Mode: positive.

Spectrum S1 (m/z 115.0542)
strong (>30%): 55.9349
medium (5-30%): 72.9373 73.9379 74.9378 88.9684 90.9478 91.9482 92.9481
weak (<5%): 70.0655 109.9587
Likely inorganic or metal-containing ion. Confidence 0.80. It comes off at 53 s.

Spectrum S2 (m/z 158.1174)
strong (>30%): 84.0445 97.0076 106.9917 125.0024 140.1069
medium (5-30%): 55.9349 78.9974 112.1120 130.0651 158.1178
Ion C8H16NO2+, likely [M+H]+ of C8H15NO2; structure open. Some main peaks are unassigned, so the spectrum may be mixed. It comes off at 54 s.

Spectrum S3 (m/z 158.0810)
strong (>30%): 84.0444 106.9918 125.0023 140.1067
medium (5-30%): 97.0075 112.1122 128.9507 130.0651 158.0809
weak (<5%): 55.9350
Ion formula C7H12NO3+; adduct and structure open. A better scan would help confirm this. Some main peaks are unassigned, so the spectrum may be mixed. It comes off at 55 s.

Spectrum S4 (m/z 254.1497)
strong (>30%): 110.0712 [C5H8N3+] 180.1122 [C9H14N3O+ (C3H6O2 lost)] 184.1075 [C8H14N3O2+ (C4H6O lost)] 254.1490 [precursor]
medium (5-30%): 107.0490 [C7H7O+] 180.0996 195.0672 208.1075 [C10H14N3O2+ (C2H6O lost)] 221.9309
[M+H]+ of C12H19N3O3; best candidate, uncertain: ethyl (2S)-2-(butanoylamino)-3-(1H-imidazol-5-yl)propanoate, CCCC(=O)NC(Cc1cnc[nH]1)C(=O)OCC. Class: Carboxylic acids and derivatives. Confidence 0.59. It comes off at 56 s.
Structure candidates for C12H19N3O3 [M+H]+, most likely first: ethyl (2S)-2-(butanoylamino)-3-(1H-imidazol-5-yl)propanoate, CCCC(=O)NC(Cc1cnc[nH]1)C(=O)OCC: 0.59; His-C6:0, CCCCCC(=O)NC(Cc1ncc[nH]1)C(=O)O: 0.05; other: 0.36

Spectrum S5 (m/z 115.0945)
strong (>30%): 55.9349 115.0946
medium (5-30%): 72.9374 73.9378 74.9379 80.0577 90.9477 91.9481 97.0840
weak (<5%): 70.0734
Tentative composition C6H12NO+. What was isolated is the M+1 isotope of that ion. It comes off at 56 s.

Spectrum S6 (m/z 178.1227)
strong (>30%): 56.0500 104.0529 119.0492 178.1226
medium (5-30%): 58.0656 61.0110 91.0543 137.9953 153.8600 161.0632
Tentative composition C11H16NO+. It comes off at 58 s.

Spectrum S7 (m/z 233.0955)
strong (>30%): 69.0338 [C4H5O+] 85.0107 [C4H5S+] 102.0372 [C4H8NS+] 104.0707 [C4H10NO2+] 130.0863 [C6H12NO2+]
medium (5-30%): 109.0646 [C7H9O+] 137.0597 [C8H9O2+ (CH8N2OS lost)] 163.0752 173.0597 233.0946 [precursor]
Tentative composition C9H17N2O3S+. Confidence 0.55. It comes off at 59 s.
Structure candidates for C9H16N2O3S [M+H]+, most likely first: COC(=O)CCNC(=O)C1CSC(C)N1: 0.32; other: 0.68

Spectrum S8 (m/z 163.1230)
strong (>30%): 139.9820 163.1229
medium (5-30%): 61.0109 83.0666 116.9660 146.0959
Tentative composition C10H15N2+. It comes off at 59 s.

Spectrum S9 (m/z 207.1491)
strong (>30%): 55.0184 [C3H3O+] 72.0810 [C4H10N+] 81.0701 [C6H9+] 109.0648 [C7H9O+ (C5H10N2 lost)] 111.0441 137.0597 163.0389 190.1224 [C12H16NO+ (NH3 lost)]
medium (5-30%): 79.0544 [C6H7+] 153.0910
Ion C12H19N2O+, likely [M+H]+ of C12H18N2O; structure open. Class: Benzene and substituted derivatives. Confidence 0.99. It comes off at 60 s.
Structure candidates for C12H18N2O [M+H]+, most likely first: N-(4-aminobutyl)-2-phenylacetamide, NCCCCNC(=O)Cc1ccccc1 (in silico): 0.20; N-(4-aminobutyl)-4-methylbenzamide, Cc1ccc(C(=O)NCCCCN)cc1 (in silico): 0.03; other: 0.77

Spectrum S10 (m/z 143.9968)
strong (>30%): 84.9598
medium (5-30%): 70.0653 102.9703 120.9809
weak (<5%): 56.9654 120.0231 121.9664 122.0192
Likely inorganic or metal-containing ion. Confidence 0.80. It comes off at 62 s.

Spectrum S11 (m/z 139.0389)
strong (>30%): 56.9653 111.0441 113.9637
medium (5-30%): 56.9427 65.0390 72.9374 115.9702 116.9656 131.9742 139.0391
Ion C7H7O3+, likely [M+H]+ of C7H6O3; structure open. Some main peaks are unassigned, so the spectrum may be mixed. It comes off at 63 s.

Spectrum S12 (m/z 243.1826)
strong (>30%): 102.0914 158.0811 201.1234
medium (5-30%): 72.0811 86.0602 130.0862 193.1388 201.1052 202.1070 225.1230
By mass alone: 130.0862 C6H12NO2+, 102.0914 C5H12NO+, 86.0602 C4H8NO+, 72.0811 C4H10N+. It comes off at 63 s.

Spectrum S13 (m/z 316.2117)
strong (>30%): 216.1229 [C10H18NO4+] 316.2119 [precursor]
medium (5-30%): 115.0391 [C5H7O3+] 159.0652 [C7H11O4+] 176.0921 [C7H14NO4+]
weak (<5%): 85.0647 [C5H9O+] 99.0438 [C5H7O2+] 112.0019 123.1163 130.9750
[M+H]+ of C16H29NO5; best candidate, uncertain: COC(=O)CCC(=O)OCCN1C(C)(C)CC(O)CC1(C)C. Confidence 0.65. It comes off at 65 s.
Structure candidates for C16H29NO5 [M+H]+, most likely first: COC(=O)CCC(=O)OCCN1C(C)(C)CC(O)CC1(C)C: 0.65; C=C(CC(=O)OC)OOCCN1C(C)(C)CC(O)CC1(C)C: 0.06; COC(=O)CCC(=O)OCCN1C(C)(C)CCC(O)C1(C)C: 0.03; other: 0.26

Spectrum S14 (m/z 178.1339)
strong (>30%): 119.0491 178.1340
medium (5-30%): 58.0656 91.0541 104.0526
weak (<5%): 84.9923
Tentative composition C10H16N3+. It comes off at 66 s.

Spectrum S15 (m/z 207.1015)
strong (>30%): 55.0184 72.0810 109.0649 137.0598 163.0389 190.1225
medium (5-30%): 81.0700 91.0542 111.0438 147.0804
Precursor loses C2H4O2 to 147.0804. By mass alone: 137.0598 C8H9O2+, 111.0438 C6H7O2+, 109.0649 C7H9O+, 91.0542 C7H7+, 81.0700 C6H9+, 72.0810 C4H10N+. Commonly read as 91.0542 (benzyl or tropylium), though other structures fit. It comes off at 68 s.

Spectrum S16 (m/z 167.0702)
strong (>30%): 84.9598 93.0699 [C7H9+ (C2H2O3 lost)] 121.0648 [C8H9O+ (CH2O2 lost)]
medium (5-30%): 83.0493 [C5H7O+ (C4H4O2 lost)] 91.0543 [C7H7+ (C2H4O3 lost)] 93.0335 [C6H5O+ (C3H6O2 lost)] 102.9701 120.9811 149.0237 167.0701 [precursor]
Ion formula C9H11O3+; adduct and structure open. Confidence 0.98. It comes off at 69 s.
Structure candidates for C9H10O3 [M+H]+, most likely first: 3-phenyllactic acid, O=C(O)C(O)Cc1ccccc1: 0.04; 2-(4-hydroxyphenyl)propionic acid, CC(C(=O)O)c1ccc(O)cc1: 0.04; 2-(4-methylphenoxy)acetic acid, Cc1ccc(OCC(=O)O)cc1: 0.04; other: 0.88

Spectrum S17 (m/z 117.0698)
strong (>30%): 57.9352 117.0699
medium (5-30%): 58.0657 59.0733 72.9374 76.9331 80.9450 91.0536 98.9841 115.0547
Tentative composition C9H9+. This spectrum alone may not be enough to confirm it. It comes off at 69 s.

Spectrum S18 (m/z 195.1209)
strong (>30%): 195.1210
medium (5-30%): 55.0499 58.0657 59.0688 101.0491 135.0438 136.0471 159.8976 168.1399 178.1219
Tentative composition C11H16NO2+. What was isolated is the M+1 isotope of that ion. It comes off at 70 s.

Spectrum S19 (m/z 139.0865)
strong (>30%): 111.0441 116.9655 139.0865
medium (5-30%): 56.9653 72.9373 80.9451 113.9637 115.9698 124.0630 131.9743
Tentative composition C7H11N2O+. Some main peaks are unassigned, so the spectrum may be mixed. It comes off at 71 s.

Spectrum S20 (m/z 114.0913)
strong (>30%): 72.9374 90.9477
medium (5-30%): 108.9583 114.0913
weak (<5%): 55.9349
Tentative composition C6H12NO+. Some main peaks are unassigned, so the spectrum may be mixed. It comes off at 74 s.

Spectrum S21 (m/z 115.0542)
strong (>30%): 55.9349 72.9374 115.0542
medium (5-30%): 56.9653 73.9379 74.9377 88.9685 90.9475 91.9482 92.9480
Likely inorganic or metal-containing ion. Confidence 0.80. It comes off at 75 s.

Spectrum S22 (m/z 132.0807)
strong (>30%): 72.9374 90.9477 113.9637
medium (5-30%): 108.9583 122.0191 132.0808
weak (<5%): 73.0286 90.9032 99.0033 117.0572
Tentative composition C9H10N+. Some main peaks are unassigned, so the spectrum may be mixed. It comes off at 77 s.

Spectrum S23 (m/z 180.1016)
strong (>30%): 120.0808 [C8H10N+ (C2H4O2 lost)]
medium (5-30%): 56.9652 152.0163 180.1018 [precursor]
weak (<5%): 108.8761 134.0120 141.0481 155.9752 170.7864
[M+H]+ of C10H13NO2; best candidate, uncertain: Methyl l-phenylalaninate, COC(=O)C(N)Cc1ccccc1. Confidence 0.58. It comes off at 77 s.
Structure candidates for C10H13NO2 [M+H]+, most likely first: Methyl l-phenylalaninate, COC(=O)C(N)Cc1ccccc1: 0.58; other: 0.42

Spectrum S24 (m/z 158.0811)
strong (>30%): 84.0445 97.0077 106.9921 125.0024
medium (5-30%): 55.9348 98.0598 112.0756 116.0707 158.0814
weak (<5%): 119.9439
Ion C7H12NO3+, likely [M+H]+ of C7H11NO3; structure open. Some main peaks are unassigned, so the spectrum may be mixed. It comes off at 77 s.

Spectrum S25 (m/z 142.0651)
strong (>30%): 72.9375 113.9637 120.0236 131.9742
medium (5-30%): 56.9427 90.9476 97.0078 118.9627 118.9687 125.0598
Likely inorganic or metal-containing ion. Confidence 0.80. It comes off at 77 s.

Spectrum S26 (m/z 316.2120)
strong (>30%): 216.1231 [C10H18NO4+] 316.2117 [precursor]
medium (5-30%): 102.0911 [C5H12NO+] 115.0388 [C5H7O3+] 123.1166 [C9H15+] 159.0654 [C7H11O4+] 176.0917 [C7H14NO4+] 216.1439
weak (<5%): 84.0809 [C5H10N+] 85.0649 [C5H9O+]
[M+H]+ of C16H29NO5; best candidate, uncertain: COC(=O)CCC(=O)OCCN1C(C)(C)CC(O)CC1(C)C. Confidence 0.65. It comes off at 87 s.
Structure candidates for C16H29NO5 [M+H]+, most likely first: COC(=O)CCC(=O)OCCN1C(C)(C)CC(O)CC1(C)C: 0.65; C=C(CC(=O)OC)OOCCN1C(C)(C)CC(O)CC1(C)C: 0.06; COC(=O)CCC(=O)OCCN1C(C)(C)CCC(O)C1(C)C: 0.03; other: 0.26

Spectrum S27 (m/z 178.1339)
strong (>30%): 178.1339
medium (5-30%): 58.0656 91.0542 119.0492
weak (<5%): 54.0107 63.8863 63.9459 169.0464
Tentative composition C10H16N3+. It comes off at 88 s.

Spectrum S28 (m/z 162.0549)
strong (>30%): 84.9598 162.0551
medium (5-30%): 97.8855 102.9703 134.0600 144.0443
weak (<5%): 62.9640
Tentative composition C9H8NO2+. It comes off at 92 s.

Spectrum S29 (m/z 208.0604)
strong (>30%): 162.0549 [C9H8NO2+ (CH2O2 lost)]
medium (5-30%): 84.9599 143.9975 149.0596 [C9H9O2+ (CHNO2 lost)] 180.0515 184.9692 208.0589 [precursor]
weak (<5%): 54.0231 183.0957
Ion C10H10NO4+, likely [M+H]+ of C10H9NO4; structure open. Confidence 0.89. It comes off at 93 s.

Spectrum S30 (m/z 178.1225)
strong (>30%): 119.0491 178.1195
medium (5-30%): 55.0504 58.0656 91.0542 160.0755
Precursor loses C3H9N to 119.0491. By mass alone: 91.0542 C7H7+. Commonly read as 91.0542 (benzyl or tropylium), though other structures fit. It comes off at 107 s.

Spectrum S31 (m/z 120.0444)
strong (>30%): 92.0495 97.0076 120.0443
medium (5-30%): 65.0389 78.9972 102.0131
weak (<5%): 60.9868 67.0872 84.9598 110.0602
[M+H-H2O]+ of C7H7NO2; a weak lead is 2-Aminobenzoic acid, Nc1ccccc1C(=O)O or something close to it. It comes off at 114 s.

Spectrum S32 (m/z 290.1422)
strong (>30%): 101.0597 [C5H9O2+] 129.0910 [C7H13O2+] 290.1415 [precursor]
medium (5-30%): 83.0490 [C5H7O+] 244.1004 [C11H18NO3S+ (C2H6O lost)] 272.1305 [C13H22NO3S+ (H2O lost)]
weak (<5%): 55.0546 [C4H7+] 126.8981 127.0215 [C6H7OS+] 238.2313
Tentative composition C13H24NO4S+. Confidence 0.62. It comes off at 114 s.

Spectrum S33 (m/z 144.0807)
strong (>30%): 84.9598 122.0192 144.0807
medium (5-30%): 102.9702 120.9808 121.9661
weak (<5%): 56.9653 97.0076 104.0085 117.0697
Tentative composition C10H10N+. Possibly formed in the source. Some main peaks are unassigned, so the spectrum may be mixed. It comes off at 117 s.

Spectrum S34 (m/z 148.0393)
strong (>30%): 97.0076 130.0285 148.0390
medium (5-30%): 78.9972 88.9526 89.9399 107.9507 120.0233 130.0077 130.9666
Ion C8H6NO2+, likely [M+H]+ of C8H5NO2; structure open. It comes off at 120 s.

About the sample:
Source given for the study: environmental samples
Mass spectrometer: Q Exactive
Study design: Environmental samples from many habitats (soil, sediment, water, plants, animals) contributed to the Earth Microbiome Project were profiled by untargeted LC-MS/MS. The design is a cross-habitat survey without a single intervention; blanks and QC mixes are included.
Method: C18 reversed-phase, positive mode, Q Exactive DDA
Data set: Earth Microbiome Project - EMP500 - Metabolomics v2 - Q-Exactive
